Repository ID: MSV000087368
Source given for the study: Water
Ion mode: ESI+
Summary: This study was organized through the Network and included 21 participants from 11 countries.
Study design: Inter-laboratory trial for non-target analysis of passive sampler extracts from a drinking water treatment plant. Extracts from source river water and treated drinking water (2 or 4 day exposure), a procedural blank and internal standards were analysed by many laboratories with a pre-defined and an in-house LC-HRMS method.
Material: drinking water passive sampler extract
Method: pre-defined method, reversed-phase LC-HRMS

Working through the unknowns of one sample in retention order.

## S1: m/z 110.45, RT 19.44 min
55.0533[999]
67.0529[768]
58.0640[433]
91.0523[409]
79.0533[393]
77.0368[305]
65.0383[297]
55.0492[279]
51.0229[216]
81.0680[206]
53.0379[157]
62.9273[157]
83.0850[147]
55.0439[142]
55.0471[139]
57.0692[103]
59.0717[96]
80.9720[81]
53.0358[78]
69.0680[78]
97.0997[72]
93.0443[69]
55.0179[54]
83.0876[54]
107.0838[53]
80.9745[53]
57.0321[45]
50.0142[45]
No annotation.

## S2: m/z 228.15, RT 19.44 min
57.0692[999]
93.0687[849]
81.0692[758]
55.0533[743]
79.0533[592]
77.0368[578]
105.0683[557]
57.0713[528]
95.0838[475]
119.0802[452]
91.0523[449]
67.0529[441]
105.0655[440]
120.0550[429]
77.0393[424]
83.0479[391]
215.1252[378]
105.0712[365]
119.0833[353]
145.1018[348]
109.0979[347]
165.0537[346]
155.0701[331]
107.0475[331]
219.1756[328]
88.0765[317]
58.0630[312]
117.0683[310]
Unknown.

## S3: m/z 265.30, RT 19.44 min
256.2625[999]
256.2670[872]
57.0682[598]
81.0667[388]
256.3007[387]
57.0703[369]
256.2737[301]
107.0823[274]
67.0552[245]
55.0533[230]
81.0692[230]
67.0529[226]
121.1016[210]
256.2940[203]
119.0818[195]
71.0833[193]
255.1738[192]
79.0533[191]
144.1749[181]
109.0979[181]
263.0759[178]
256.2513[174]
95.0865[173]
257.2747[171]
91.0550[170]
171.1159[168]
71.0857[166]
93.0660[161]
Small ions: 57.0703 C4H9+.

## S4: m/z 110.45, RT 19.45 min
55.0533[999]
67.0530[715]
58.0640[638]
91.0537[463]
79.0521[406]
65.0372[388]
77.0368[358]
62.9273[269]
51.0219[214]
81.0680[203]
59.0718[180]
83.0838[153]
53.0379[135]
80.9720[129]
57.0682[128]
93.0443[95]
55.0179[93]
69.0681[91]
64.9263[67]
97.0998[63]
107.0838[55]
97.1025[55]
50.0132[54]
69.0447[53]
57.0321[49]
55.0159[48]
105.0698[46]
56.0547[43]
No confident match or formula.

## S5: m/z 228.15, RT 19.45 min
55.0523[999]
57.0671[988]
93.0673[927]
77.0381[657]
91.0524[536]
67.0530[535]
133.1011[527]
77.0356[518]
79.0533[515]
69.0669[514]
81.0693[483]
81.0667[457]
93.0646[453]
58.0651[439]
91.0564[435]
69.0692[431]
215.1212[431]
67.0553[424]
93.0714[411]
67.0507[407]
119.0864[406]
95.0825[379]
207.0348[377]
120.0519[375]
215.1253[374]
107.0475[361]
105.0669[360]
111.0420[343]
Small ions: 133.1011 C10H13+, 58.0651 C3H8N+.

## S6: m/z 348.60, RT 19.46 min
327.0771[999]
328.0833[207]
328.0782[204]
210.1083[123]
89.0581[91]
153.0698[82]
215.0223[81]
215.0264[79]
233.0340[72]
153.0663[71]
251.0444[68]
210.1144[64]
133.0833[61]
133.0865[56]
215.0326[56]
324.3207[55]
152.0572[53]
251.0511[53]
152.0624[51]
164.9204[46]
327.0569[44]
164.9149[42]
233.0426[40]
Small ions: 133.0865 C6H13O3+.

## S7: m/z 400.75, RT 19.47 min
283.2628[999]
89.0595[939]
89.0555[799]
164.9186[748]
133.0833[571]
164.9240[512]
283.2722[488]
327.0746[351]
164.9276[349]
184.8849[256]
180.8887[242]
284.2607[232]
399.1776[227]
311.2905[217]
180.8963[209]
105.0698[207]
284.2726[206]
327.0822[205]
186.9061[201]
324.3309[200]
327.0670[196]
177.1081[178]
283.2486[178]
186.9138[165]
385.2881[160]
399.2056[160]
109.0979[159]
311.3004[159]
Small ions: 105.0698 C8H9+, 89.0595 C4H9O2+. Often a marker: 89.0595 (polyethylene glycol unit); isomers are possible.

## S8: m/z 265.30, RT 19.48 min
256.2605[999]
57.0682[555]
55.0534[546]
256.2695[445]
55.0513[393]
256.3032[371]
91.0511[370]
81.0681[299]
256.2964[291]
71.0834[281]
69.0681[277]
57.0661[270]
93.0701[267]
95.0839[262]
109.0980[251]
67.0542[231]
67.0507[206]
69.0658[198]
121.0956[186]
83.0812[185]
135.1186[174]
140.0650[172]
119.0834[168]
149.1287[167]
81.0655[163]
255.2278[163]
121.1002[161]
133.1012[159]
Unknown.

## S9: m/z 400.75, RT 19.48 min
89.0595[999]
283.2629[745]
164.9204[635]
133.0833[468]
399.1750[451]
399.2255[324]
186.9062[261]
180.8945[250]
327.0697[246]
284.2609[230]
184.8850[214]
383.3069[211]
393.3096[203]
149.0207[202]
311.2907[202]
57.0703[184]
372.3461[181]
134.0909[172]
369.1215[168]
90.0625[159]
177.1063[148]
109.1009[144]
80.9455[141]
Small ions: 109.1009 C8H13+, 89.0595 C4H9O2+, 57.0703 C4H9+. Often a marker: 89.0595 (polyethylene glycol unit); isomers are possible.

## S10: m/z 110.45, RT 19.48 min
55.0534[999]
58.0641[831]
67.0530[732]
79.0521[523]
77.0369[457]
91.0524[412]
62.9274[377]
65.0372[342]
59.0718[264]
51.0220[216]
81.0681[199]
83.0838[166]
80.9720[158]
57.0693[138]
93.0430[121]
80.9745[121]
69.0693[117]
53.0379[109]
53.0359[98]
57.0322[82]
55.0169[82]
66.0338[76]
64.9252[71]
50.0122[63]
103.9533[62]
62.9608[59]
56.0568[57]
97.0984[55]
Unknown.

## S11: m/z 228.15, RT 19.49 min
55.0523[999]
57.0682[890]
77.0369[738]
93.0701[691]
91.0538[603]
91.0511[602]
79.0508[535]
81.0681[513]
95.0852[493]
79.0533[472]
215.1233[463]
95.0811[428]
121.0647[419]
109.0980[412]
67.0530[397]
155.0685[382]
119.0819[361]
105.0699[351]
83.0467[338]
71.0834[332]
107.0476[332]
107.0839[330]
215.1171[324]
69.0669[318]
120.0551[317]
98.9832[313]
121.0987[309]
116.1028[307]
Small ions: 105.0699 C8H9+, 95.0852 C7H11+, 93.0701 C7H9+.

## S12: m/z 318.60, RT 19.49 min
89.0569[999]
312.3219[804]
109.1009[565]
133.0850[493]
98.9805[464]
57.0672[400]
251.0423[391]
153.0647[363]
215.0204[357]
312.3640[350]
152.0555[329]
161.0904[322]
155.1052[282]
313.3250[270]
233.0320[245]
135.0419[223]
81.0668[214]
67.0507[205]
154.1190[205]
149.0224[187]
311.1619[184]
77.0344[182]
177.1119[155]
Small ions: 109.1009 C8H13+.

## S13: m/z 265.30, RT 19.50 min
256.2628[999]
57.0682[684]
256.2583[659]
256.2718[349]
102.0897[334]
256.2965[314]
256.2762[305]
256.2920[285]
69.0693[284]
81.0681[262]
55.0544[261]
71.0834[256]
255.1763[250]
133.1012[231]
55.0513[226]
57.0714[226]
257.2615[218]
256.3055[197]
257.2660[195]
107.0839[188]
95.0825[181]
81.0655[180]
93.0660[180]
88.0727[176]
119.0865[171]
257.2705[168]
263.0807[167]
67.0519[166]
Small ions: 55.0544 C4H7+.

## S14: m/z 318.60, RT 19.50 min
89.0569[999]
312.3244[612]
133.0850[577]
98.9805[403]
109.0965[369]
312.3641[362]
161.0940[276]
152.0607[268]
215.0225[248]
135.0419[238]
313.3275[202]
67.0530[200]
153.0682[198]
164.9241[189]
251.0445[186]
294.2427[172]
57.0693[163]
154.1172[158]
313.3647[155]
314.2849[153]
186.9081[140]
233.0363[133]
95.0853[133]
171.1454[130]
Small ions: 95.0853 C7H11+.

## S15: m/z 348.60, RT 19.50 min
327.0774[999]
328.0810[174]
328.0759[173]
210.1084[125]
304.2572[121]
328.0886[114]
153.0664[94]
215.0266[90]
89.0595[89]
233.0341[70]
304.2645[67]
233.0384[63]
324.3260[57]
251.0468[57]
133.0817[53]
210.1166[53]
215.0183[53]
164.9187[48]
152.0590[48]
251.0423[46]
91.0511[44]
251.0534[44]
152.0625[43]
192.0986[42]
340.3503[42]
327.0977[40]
Small ions: 89.0595 C4H9O2+.

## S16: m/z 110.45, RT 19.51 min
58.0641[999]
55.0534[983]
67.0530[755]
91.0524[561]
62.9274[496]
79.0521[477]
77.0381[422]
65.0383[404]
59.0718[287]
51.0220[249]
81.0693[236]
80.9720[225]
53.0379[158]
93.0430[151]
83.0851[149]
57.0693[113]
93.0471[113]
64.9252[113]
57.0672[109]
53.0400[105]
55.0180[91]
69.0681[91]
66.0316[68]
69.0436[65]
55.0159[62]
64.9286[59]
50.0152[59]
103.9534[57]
Not annotated.

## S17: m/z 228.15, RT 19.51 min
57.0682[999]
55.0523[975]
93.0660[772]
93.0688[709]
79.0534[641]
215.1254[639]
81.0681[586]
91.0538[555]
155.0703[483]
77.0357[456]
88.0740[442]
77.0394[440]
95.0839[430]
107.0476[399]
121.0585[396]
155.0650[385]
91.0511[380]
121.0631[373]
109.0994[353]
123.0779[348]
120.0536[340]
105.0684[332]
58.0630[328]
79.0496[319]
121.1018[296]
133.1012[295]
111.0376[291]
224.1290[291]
Small ions: 133.1012 C10H13+.

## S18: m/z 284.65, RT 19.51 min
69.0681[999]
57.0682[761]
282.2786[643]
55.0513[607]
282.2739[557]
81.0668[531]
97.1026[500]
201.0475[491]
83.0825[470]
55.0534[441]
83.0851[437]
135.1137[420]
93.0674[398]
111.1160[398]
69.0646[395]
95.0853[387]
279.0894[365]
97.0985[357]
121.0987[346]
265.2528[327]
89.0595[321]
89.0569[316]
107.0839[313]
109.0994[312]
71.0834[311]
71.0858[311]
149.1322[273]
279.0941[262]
Small ions: 71.0858 C5H11+.

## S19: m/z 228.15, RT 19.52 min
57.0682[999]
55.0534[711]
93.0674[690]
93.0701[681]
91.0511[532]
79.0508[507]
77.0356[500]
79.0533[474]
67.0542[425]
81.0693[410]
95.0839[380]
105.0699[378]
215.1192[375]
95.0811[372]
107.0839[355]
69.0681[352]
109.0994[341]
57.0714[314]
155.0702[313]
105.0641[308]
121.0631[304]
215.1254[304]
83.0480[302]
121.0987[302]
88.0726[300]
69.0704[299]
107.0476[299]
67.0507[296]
Small ions: 105.0699 C8H9+, 93.0701 C7H9+, 67.0542 C5H7+.
